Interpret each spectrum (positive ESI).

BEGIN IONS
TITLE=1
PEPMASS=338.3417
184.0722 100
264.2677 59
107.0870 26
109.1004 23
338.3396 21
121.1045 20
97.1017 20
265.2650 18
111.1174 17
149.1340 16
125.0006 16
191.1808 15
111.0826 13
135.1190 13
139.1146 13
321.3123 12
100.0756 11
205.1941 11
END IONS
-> Small ions: 111.1174 C8H15+, 97.1017 C7H13+. Retention 8.2 min.

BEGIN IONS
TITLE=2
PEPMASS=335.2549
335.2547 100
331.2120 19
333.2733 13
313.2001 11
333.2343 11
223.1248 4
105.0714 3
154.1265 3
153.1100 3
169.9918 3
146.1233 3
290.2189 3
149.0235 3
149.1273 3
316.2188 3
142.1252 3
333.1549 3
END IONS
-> Composition C19H36NaO3+; not identified further. This ion alone may not settle the call. Retention 7.5 min.

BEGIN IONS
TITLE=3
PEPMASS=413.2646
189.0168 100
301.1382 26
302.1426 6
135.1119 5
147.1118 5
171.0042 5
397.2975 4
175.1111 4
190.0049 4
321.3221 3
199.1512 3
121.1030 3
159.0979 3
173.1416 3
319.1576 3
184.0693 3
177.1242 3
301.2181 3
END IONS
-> Composition C24H38NaO4+; not identified further. Retention 8.2 min.

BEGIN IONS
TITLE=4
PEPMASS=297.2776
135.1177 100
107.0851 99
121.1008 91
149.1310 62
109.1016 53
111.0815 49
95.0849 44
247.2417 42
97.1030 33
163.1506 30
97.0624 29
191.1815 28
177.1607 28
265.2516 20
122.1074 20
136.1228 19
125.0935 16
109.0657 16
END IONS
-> A weak lead: FA 18:1 methyl ester, C19H36O2, [M+H]+. Retention 8.4 min.
Peak assignments: 95.0849 = C7H11+; 107.0851 = C8H11+; 109.0657 = C7H9O+; 109.1016 = C8H13+; 111.0815 = C7H11O+; 121.1008 = C9H13+; 135.1177 = C10H15+; 149.1310 = C11H17+; 247.2417 = C18H31+ loss of CH6O2; 265.2516 = C18H33O+ loss of CH4O

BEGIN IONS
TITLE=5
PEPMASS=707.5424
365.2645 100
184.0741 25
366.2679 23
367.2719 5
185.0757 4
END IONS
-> Best ion formula, uncertain: C40H76NaO8+. Retention 7.1 min.

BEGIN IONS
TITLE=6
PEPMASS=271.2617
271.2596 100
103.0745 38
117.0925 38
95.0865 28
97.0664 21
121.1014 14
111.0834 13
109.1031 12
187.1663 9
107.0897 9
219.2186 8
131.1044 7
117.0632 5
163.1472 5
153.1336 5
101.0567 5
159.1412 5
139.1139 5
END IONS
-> No confident match or formula. Retention 8.3 min.

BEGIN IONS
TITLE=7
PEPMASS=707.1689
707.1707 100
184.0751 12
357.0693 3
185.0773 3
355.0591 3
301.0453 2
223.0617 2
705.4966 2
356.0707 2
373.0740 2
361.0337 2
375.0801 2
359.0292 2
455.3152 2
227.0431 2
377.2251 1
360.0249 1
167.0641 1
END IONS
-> Reads as siloxane background ion. This scan alone may not settle the call. Retention 8.5 min.

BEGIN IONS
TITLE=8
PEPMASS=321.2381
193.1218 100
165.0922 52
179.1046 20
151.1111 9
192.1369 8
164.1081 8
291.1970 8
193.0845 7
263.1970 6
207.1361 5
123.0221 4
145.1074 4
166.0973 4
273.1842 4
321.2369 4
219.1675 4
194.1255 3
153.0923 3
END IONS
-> Best ion formula, uncertain: C20H33O3+. Retention 6.7 min.
Peak assignments: 151.1111 = C10H15O+; 165.0922 = C10H13O2+; 193.0845 = C11H13O3+; 193.1218 = C12H17O2+; 207.1361 = C13H19O2+; 273.1842 = C18H25O2+ loss of C2H8O; 291.1970 = C18H27O3+ loss of C2H6

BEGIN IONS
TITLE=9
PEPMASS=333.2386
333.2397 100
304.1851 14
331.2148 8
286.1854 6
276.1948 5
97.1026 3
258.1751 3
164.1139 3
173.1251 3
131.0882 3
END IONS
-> Best ion formula, uncertain: C21H33O3+. This scan alone may not settle the call. Retention 7.2 min.

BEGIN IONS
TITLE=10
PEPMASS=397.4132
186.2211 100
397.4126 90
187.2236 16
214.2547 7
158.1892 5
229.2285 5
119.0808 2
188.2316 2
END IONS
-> Tentatively 1,3-didodecylurea, CCCCCCCCCCCCNC(=O)NCCCCCCCCCCCC or a related isomer (C25H52N2O, [M+H]+). Class: Organic carbonic acids and derivatives. Retention 8.7 min.
Ranked candidates for C25H52N2O [M+H]+: 1,3-didodecylurea, CCCCCCCCCCCCNC(=O)NCCCCCCCCCCCC 0.66; something else 0.34
Peak assignments: 158.1892 = C10H24N+; 186.2211 = C12H28N+; 214.2547 = C14H32N+; 229.2285 = C13H29N2O+; 397.4126 = C25H53N2O+ precursor

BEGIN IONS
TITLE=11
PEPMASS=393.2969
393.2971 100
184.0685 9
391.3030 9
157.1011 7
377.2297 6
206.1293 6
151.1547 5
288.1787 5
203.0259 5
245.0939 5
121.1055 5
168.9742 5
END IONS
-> Composition C24H41O4+; not identified further. This scan alone may not settle the call. Retention 7.6 min.

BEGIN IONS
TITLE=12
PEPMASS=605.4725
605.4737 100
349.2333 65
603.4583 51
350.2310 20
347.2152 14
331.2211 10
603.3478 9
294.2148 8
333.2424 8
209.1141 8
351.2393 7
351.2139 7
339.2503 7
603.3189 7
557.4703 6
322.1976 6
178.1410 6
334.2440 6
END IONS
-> Best ion formula, uncertain: C35H66NaO6+. This scan alone may not settle the call. Retention 8.7 min.
Peak assignments: 209.1141 = C10H18NaO3+; 331.2211 = C19H32NaO3+; 333.2424 = C19H34NaO3+; 349.2333 = C19H34NaO4+; 351.2139 = C18H32NaO5+; 605.4737 = C35H66NaO6+ precursor

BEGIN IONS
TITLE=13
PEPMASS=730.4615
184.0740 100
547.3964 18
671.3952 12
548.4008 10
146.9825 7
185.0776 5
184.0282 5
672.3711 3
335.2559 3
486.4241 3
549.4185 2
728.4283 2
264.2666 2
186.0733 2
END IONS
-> A weak lead: PC 30:4;O2, C38H68NO10P, [M+H]+. Retention 7.5 min.
Peak assignments: 146.9825 = C4H4O4P+; 547.3964 = C33H55O6+; 671.3952 = C35H60O10P+ loss of C3H9N

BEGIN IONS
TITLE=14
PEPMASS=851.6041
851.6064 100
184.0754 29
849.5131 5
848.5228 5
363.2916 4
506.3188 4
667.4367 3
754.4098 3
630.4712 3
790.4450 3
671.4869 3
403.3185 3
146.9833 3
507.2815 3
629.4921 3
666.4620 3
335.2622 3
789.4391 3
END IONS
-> Likely the lipid PC 40:6;O (C48H84NO9P, [M+H]+). What was isolated is the M+1 isotope of that ion. Retention 7.5 min.

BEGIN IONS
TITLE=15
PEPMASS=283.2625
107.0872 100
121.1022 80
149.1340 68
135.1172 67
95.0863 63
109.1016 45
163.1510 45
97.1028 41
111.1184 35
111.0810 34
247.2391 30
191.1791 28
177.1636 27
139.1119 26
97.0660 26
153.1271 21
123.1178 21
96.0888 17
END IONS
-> Composition C18H35O2+; not identified further. This scan alone may not settle the call. Much of the strong signal is not assigned to this ion. Retention 7.6 min.

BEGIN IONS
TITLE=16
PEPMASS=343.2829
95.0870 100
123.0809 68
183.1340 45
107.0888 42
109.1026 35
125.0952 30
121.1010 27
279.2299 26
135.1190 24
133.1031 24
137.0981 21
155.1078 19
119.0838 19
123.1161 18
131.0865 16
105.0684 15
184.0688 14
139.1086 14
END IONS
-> C20H39O4+; most likely C20H38O4 as [M+H]+. No structure assigned. This scan alone may not settle the call. Retention 7.1 min.
Peak assignments: 95.0870 = C7H11+; 105.0684 = C8H9+; 119.0838 = C9H11+; 121.1010 = C9H13+; 123.0809 = C8H11O+; 123.1161 = C9H15+; 125.0952 = C8H13O+; 131.0865 = C10H11+; 155.1078 = C9H15O2+; 279.2299 = C18H31O2+ loss of C2H8O2

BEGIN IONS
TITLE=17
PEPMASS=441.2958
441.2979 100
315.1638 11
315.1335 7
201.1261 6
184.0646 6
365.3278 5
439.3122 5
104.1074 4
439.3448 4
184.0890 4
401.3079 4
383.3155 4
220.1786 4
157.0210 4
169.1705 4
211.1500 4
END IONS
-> Composition C26H42NaO4+; not identified further. This scan alone may not settle the call. Retention 8.3 min.

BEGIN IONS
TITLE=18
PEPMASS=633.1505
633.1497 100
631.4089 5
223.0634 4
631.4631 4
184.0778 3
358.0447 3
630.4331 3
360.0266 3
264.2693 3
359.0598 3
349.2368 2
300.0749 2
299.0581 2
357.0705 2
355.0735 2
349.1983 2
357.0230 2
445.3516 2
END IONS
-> Reads as siloxane background ion. This scan alone may not settle the call. Retention 8.1 min.

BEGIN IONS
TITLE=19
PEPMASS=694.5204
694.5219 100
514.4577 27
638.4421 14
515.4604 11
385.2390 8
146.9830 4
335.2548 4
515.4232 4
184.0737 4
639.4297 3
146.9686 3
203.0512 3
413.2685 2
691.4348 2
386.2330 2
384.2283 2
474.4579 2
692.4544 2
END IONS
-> C38H73NNaO8+; most likely C38H73NO8 as [M+Na]+. No structure assigned. This scan alone may not settle the call. Retention 8.1 min.
Peak assignments: 203.0512 = C6H12NaO6+; 514.4577 = C32H61NNaO2+; 694.5219 = C38H73NNaO8+ precursor

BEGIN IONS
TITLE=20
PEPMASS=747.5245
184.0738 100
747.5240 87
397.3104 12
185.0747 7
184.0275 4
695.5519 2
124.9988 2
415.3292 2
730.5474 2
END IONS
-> Best ion formula, uncertain: C39H76N2O9P+. Retention 7.9 min.

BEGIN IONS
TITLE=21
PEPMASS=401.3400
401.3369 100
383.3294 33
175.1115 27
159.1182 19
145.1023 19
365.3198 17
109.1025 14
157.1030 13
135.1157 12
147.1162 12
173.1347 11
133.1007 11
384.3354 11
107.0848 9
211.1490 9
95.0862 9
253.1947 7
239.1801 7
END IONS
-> C27H45O2+; most likely C27H44O2 as [M+H]+. No structure assigned. Class: Steroids and steroid derivatives. Retention 7.9 min.
Ranked candidates for C27H44O2 [M+H]+: 7-Oxocholesterol, CC(C)CCCC(C)C1CCC2C3C(=O)C=C4CC(O)CCC4(C)C3CCC12C 0.44; CC(C)CCCC(C)C1CCC2C3C(=O)C4OC45CCCCC5(C)C3CCC12C 0.12; CC(C)CCCC(C)C1CCC2C3C(C=O)=C4CC(O)CCC4(C)C3CCC12C 0.06; CC(C)CCCC(C)C1CCC2C3CC=C4CC(O)CCC4(C)C3C(=O)CC12C 0.05; something else 0.33
Peak assignments: 95.0862 = C7H11+; 107.0848 = C8H11+; 109.1025 = C8H13+; 133.1007 = C10H13+; 135.1157 = C10H15+; 145.1023 = C11H13+; 147.1162 = C11H15+; 175.1115 = C12H15O+; 211.1490 = C16H19+; 365.3198 = C27H41+ loss of 2 H2O; 383.3294 = C27H43O+ loss of H2O; 401.3369 = C27H45O2+ precursor

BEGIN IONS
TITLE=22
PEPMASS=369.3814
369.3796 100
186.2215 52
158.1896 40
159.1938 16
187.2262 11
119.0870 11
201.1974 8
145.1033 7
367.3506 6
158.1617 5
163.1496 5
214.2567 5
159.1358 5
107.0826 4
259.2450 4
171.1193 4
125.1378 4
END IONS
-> Tentatively 1-decyl-3-dodecylurea, CCCCCCCCCCCCNC(=O)NCCCCCCCCCC or a related isomer (C23H48N2O, [M+H]+). Class: Organic carbonic acids and derivatives. This scan alone may not settle the call. Retention 8.2 min.
Ranked candidates for C23H48N2O [M+H]+: 1-decyl-3-dodecylurea, CCCCCCCCCCCCNC(=O)NCCCCCCCCCC 0.59; something else 0.41
Peak assignments: 158.1896 = C10H24N+; 186.2215 = C12H28N+; 201.1974 = C11H25N2O+; 369.3796 = C23H49N2O+ precursor

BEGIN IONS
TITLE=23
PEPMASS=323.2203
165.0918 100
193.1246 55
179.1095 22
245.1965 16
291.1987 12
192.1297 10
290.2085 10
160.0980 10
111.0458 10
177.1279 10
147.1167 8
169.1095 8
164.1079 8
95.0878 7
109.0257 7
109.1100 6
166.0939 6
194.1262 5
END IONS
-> Best ion formula, uncertain: C19H31O4+. Much of the strong signal is not assigned to this ion. Retention 6.7 min.

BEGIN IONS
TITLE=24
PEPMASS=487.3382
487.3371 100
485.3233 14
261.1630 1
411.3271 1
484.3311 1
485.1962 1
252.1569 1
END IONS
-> Best ion formula, uncertain: C28H48NaO5+. This ion alone may not settle the call. Retention 6.5 min.

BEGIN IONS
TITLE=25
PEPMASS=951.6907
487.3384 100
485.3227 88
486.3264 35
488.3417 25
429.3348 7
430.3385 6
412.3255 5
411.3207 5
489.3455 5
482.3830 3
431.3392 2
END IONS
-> Best ion formula, uncertain: C56H96NaO10+. This ion alone may not settle the call. Retention 6.5 min.
Peak assignments: 411.3207 = C26H44NaO2+

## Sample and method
Source given for the study: animalia
MS platform: maXis
Preparation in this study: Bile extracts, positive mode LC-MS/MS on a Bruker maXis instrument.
Method: positive mode LC-MS/MS, maXis
Material: bile
Project: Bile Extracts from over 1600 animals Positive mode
Tags: Bile Acids, Animals, Bile Salts
Accession: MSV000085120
